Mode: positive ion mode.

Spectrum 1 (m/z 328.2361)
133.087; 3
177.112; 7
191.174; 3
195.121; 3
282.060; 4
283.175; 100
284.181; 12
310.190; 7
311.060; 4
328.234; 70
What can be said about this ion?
[M+NH4]+ of C14H30O7; best candidate, uncertain: CCOCCOCCOCCOCCOCCOCCO. A better scan would help confirm this. Confidence 0.51. RT 2.2 min.
Candidates for C14H30O7 [M+NH4]+, with the chance of each: CCOCCOCCOCCOCCOCCOCCO: 0.51 | something else: 0.49
Peak formulas, by exact mass: 328.234 precursor | 283.175 C12H27O7+ (C2H7N lost) | 177.112 C8H17O4+

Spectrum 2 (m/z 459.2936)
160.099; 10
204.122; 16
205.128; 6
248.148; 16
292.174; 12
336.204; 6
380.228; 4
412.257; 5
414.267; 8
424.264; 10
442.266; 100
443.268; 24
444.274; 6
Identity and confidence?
Tentative composition C19H43N2O10+. Another ion of the same compound would help confirm this. Confidence 0.58. RT 2.5 min.
Peak formulas, by exact mass: 442.266 C19H40NO10+ (NH3 lost) | 414.267 C18H40NO9+ (CH3NO lost) | 412.257 C18H38NO9+ (CH5NO lost) | 380.228 C17H34NO8+ (C2H9NO2 lost) | 248.148 C11H22NO5+ | 204.122 C9H18NO4+

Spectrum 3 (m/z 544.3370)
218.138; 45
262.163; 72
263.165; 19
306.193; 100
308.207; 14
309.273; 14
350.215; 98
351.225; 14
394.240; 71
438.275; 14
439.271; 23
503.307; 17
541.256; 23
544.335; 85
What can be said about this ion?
Tentative composition C24H50NO12+. Another ion of the same compound would help confirm this. Confidence 0.77. RT 2.8 min.
Peak formulas, by exact mass: 544.335 precursor | 503.307 C22H47O12+ (C2H3N lost) | 394.240 C18H36NO8+ | 350.215 C16H32NO7+ | 308.207 C14H30NO6+ | 306.193 C14H28NO6+ | 262.163 C12H24NO5+ | 218.138 C10H20NO4+

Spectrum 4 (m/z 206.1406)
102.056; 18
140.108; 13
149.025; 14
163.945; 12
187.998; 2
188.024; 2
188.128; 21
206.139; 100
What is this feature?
[M+H]+ of C9H19NO4; a weak lead is Dexpanthenol, CC(C)(CO)C(O)C(=O)NCCCO or something close to it. A better scan would help confirm this. Confidence 0.59. RT 2.7 min.
Candidates for C9H19NO4 [M+H]+, with the chance of each: Dexpanthenol, CC(C)(CO)C(O)C(=O)NCCCO: 0.40 | CC(NCCCCCC(=O)O)C(O)O: 0.12 | CCCC(O)C1NC(CO)C(O)C1O: 0.04 | something else: 0.44
Peak formulas, by exact mass: 206.139 precursor | 188.128 C9H18NO3+ (H2O lost) | 140.108 C8H14NO+ (CH6O3 lost) | 102.056 C4H8NO2+

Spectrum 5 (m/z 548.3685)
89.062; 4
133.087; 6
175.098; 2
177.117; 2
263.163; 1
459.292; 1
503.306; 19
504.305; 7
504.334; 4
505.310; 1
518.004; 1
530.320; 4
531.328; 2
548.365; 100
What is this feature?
Tentative composition C24H54NO12+. A better scan would help confirm this. Confidence 0.68. RT 2.8 min.
Peak formulas, by exact mass: 548.365 precursor | 504.305 C21H46NO12+ (C3H8 lost) | 503.306 C22H47O12+ (C2H7N lost) | 459.292 C24H43O8+ (H11NO4 lost) | 263.163 C16H23O3+ | 133.087 C6H13O3+

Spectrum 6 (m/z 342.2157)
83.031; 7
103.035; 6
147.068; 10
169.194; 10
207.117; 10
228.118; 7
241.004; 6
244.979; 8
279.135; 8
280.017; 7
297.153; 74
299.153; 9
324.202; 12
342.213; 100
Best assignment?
Small ions: 169.194 C12H25+. Tentative formulas, best first: C14H32NO8+ (score 0.09, explains 35%). RT 2.2 min.

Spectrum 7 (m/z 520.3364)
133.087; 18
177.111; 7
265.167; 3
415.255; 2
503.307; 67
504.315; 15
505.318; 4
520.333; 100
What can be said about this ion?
[M+NH4]+ of C22H46O12, probably undecaethylene glycol, OCCOCCOCCOCCOCCOCCOCCOCCOCCOCCOCCO. Confidence 0.84. RT 2.8 min.
Candidates for C22H46O12 [M+NH4]+, with the chance of each: undecaethylene glycol, OCCOCCOCCOCCOCCOCCOCCOCCOCCOCCOCCO: 0.84 | something else: 0.16
Peak formulas, by exact mass: 520.333 precursor | 503.307 C22H47O12+ (NH3 lost) | 177.111 C8H17O4+ | 133.087 C6H13O3+

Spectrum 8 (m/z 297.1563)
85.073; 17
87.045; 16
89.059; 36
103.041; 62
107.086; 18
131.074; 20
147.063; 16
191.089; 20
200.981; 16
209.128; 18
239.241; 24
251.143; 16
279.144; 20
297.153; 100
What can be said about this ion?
Losses from the precursor: H2O to 279.144. Small ions: 89.059 C4H9O2+, 87.045 C4H7O2+. RT 2.2 min.

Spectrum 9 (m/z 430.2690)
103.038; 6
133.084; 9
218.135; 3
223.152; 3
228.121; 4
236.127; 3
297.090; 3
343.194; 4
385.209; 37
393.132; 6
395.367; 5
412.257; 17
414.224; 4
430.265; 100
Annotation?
Losses from the precursor: H2O to 412.257, C2H7N to 385.209. Small ions: 103.038 C4H7O3+. RT 2.5 min.

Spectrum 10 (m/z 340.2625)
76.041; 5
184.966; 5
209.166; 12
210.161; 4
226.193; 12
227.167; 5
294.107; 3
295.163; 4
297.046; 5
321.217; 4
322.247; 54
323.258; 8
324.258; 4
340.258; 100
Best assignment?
C18H34N3O3+; most likely C18H33N3O3 as [M+H]+. No structure assigned. A better scan would help confirm this. Confidence 0.76. RT 2.4 min.
Candidates for C18H33N3O3 [M+H]+, with the chance of each: O=C1CCCCCNC(=O)CCCCCNC(=O)CCCCCN1: 0.35 | 1-[4,6-bis(1-hydroxypentyl)-1,3,5-triazin-2-yl]pentan-1-ol, CCCCC(O)c1nc(C(O)CCCC)nc(C(O)CCCC)n1: 0.03 | something else: 0.62
Peak formulas, by exact mass: 340.258 precursor | 322.247 C18H32N3O2+ (H2O lost) | 226.193 C12H24N3O+ | 209.166 C12H21N2O+ | 76.041 C2H6NO2+

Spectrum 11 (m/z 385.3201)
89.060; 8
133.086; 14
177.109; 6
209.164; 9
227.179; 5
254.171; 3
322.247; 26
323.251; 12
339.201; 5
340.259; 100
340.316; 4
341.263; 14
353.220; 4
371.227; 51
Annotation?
Losses from the precursor: C2H7N to 340.259. Small ions: 89.060 C4H9O2+. RT 2.4 min.

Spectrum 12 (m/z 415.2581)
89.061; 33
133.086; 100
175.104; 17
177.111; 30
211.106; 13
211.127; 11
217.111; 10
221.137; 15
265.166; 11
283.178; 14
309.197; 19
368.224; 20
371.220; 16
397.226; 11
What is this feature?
[M+H]+ of C18H38O10, probably Nonaethylene glycol, OCCOCCOCCOCCOCCOCCOCCOCCOCCO. A better scan would help confirm this. Confidence 0.75. RT 2.6 min.
Candidates for C18H38O10 [M+H]+, with the chance of each: Nonaethylene glycol, OCCOCCOCCOCCOCCOCCOCCOCCOCCO: 0.75 | OCCOCCOCCOCC(COCCO)COCCOCCOCCO: 0.06 | something else: 0.19
Peak formulas, by exact mass: 265.166 C12H25O6+ | 221.137 C10H21O5+ | 177.111 C8H17O4+ | 133.086 C6H13O3+ | 89.061 C4H9O2+

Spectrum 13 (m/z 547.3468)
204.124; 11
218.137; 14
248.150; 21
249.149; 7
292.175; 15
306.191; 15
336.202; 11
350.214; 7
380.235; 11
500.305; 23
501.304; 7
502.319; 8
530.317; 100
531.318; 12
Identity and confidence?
Losses from the precursor: NH3 to 530.317. Tentative formulas, best first: C29H47N4O6+ (score 0.28, explains 100%); C27H48N4NaO6+ (score 0.11, explains 100%). RT 2.7 min.

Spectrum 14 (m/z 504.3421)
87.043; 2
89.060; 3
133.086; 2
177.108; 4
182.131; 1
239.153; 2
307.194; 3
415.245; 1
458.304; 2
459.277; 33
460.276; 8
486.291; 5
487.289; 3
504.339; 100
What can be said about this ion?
Tentative composition C22H50NO11+. This spectrum alone may not be enough to confirm it. Confidence 0.58. RT 2.7 min.
Peak formulas, by exact mass: 504.339 precursor | 460.276 C19H42NO11+ (C3H8 lost) | 459.277 C20H43O11+ (C2H7N lost) | 133.086 C6H13O3+ | 89.060 C4H9O2+ | 87.043 C4H7O2+

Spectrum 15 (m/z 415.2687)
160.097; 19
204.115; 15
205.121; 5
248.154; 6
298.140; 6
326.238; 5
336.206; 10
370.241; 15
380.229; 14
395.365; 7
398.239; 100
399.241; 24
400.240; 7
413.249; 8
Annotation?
Tentative composition C17H39N2O9+. Another ion of the same compound would help confirm this. Confidence 0.81. RT 2.4 min.
Peak formulas, by exact mass: 398.239 C17H36NO9+ (NH3 lost) | 380.229 C17H34NO8+ (H2O + NH3 lost) | 370.241 C16H36NO8+ (CH3NO lost) | 160.097 C7H14NO3+

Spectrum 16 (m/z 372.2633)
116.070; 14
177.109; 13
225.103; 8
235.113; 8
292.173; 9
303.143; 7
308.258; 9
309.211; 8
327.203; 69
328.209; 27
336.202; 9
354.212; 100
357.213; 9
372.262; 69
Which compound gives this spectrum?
Losses from the precursor: C2H7N to 327.203. Small ions: 116.070 C5H10NO2+. RT 2.2 min.

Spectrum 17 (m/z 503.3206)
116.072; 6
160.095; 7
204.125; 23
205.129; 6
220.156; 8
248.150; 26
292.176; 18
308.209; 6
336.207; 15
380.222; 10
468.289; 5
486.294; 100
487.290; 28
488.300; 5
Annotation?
Losses from the precursor: NH3 to 486.294. Small ions: 116.072 C5H10NO2+. Tentative formulas, best first: C27H43N4O5+ (score 0.22, explains 94%). RT 2.6 min.

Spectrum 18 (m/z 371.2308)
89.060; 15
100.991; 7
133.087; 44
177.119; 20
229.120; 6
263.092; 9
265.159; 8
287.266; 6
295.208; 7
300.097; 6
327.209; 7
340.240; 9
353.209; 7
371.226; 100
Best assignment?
Ion formula C16H35O9+; adduct and structure open. A better scan would help confirm this. RT 2.4 min.

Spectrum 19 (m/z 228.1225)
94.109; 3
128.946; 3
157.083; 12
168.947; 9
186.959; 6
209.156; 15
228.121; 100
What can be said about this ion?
Tentative composition C9H19NNaO4+. Another ion of the same compound would help confirm this. RT 2.4 min.

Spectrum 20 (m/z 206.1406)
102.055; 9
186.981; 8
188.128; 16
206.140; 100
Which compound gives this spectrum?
[M+H]+ of C9H19NO4; a weak lead is Dexpanthenol, CC(C)(CO)C(O)C(=O)NCCCO or something close to it. A better scan would help confirm this. Confidence 0.59. RT 2.1 min.
Candidates for C9H19NO4 [M+H]+, with the chance of each: Dexpanthenol, CC(C)(CO)C(O)C(=O)NCCCO: 0.40 | CC(NCCCCCC(=O)O)C(O)O: 0.12 | CCCC(O)C1NC(CO)C(O)C1O: 0.04 | something else: 0.44
Peak formulas, by exact mass: 206.140 precursor | 188.128 C9H18NO3+ (H2O lost) | 102.055 C4H8NO2+

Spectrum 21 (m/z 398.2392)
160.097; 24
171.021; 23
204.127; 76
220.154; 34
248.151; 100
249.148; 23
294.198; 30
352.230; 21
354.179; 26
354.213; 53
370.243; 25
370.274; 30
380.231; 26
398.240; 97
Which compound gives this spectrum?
C17H36NO9+; most likely C17H35NO9 as [M+H]+. No structure assigned. A better scan would help confirm this. Confidence 0.84. RT 2.3 min.
Candidates for C17H35NO9 [M+H]+, with the chance of each: O=CN(CCOCCOCCOCCO)CCOCCOCCOCCO (in silico): 0.10 | something else: 0.90
Peak formulas, by exact mass: 398.240 precursor | 380.231 C17H34NO8+ (H2O lost) | 370.243 C16H36NO8+ (CO lost) | 354.213 C15H32NO8+ (C2H4O lost) | 354.179 C14H28NO9+ (C3H8 lost) | 352.230 C16H34NO7+ (CH2O2 lost) | 249.148 C15H21O3+ | 248.151 C11H22NO5+ | 220.154 C10H22NO4+ | 160.097 C7H14NO3+

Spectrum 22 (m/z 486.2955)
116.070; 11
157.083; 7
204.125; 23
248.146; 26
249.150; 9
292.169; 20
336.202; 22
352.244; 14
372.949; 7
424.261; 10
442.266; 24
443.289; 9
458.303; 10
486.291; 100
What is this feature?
Losses from the precursor: CO to 458.303, HNCO to 443.289. Small ions: 116.070 C5H10NO2+. Tentative formulas, best first: C27H40N3O5+ (score 0.17, explains 81%). RT 2.6 min.

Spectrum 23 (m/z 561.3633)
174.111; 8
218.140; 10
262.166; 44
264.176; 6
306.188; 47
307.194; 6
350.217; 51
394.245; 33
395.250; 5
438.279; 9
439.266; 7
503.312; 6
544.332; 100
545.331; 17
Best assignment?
Tentative composition C24H53N2O12+. Confidence 0.58. RT 2.8 min.
Peak formulas, by exact mass: 545.331 C23H49N2O12+ (CH4 lost) | 544.332 C24H50NO12+ (NH3 lost) | 503.312 C21H47N2O11+ (C3H6O lost) | 264.176 C19H22N+ | 262.166 C12H24NO5+ | 218.140 C10H20NO4+ | 174.111 C8H16NO3+

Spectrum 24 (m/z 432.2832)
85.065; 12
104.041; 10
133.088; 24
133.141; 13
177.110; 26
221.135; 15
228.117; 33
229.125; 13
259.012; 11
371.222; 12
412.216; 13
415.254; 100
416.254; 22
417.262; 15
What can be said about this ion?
Tentative composition C18H42NO10+. Another ion of the same compound would help confirm this. Confidence 0.70. RT 2.6 min.
Peak formulas, by exact mass: 415.254 C18H39O10+ (NH3 lost) | 221.135 C10H21O5+ | 177.110 C8H17O4+ | 133.088 C6H13O3+ | 85.065 C5H9O+

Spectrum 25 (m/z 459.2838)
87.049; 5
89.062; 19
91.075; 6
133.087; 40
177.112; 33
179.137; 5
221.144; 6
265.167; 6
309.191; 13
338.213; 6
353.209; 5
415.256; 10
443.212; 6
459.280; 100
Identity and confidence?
[M+H]+ of C20H42O11, probably decaethylene glycol, OCCOCCOCCOCCOCCOCCOCCOCCOCCOCCO. Confidence 0.83. RT 2.7 min.
Candidates for C20H42O11 [M+H]+, with the chance of each: decaethylene glycol, OCCOCCOCCOCCOCCOCCOCCOCCOCCOCCO: 0.83 | something else: 0.17
Peak formulas, by exact mass: 459.280 precursor | 415.256 C18H39O10+ (C2H4O lost) | 309.191 C14H29O7+ | 265.167 C12H25O6+ | 177.112 C8H17O4+ | 133.087 C6H13O3+ | 91.075 C4H11O2+

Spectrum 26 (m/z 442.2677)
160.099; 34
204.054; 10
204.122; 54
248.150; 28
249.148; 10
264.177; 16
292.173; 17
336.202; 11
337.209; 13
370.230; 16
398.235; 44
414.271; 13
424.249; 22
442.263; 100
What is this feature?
C19H40NO10+; most likely C19H39NO10 as [M+H]+. No structure assigned. A better scan would help confirm this. Confidence 0.75. RT 2.5 min.
Candidates for C19H39NO10 [M+H]+, with the chance of each: O=CN(CCOCCOCCOCCO)CCOCCOCCOCCOCCO (in silico): 0.13 | something else: 0.87
Peak formulas, by exact mass: 442.263 precursor | 424.249 C19H38NO9+ (H2O lost) | 414.271 C18H40NO9+ (CO lost) | 398.235 C17H36NO9+ (C2H4O lost) | 336.202 C15H30NO7+ | 292.173 C13H26NO6+ | 248.150 C11H22NO5+ | 204.122 C9H18NO4+

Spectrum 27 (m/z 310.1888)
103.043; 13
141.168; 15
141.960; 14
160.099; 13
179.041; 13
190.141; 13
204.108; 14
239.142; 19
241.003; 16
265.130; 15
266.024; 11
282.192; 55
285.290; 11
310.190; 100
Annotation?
Losses from the precursor: CO to 282.192, C2H7N to 265.130. RT 2.2 min.

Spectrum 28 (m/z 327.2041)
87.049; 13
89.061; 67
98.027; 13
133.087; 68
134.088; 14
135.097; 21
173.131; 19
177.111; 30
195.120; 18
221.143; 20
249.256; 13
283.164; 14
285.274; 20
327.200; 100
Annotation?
[M+H]+ of C14H30O8, probably heptaethylene glycol, OCCOCCOCCOCCOCCOCCOCCO. Confidence 0.84. RT 2.2 min.
Candidates for C14H30O8 [M+H]+, with the chance of each: heptaethylene glycol, OCCOCCOCCOCCOCCOCCOCCO: 0.84 | something else: 0.16
Peak formulas, by exact mass: 327.200 precursor | 195.120 C8H19O5+ | 177.111 C8H17O4+ | 173.131 C13H17+ | 133.087 C6H13O3+ | 89.061 C4H9O2+

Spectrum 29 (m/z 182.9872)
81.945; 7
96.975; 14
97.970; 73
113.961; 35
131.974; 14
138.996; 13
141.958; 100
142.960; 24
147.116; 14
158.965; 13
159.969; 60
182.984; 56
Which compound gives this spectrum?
Likely inorganic or metal-containing ion. Confidence 0.80. RT 2.6 min.

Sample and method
Sample origin: Homo sapiens
Mass spectrometer: maXis
Preparation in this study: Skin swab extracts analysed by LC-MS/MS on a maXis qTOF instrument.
Run details: material: skin swab extract
Study: skin swabs
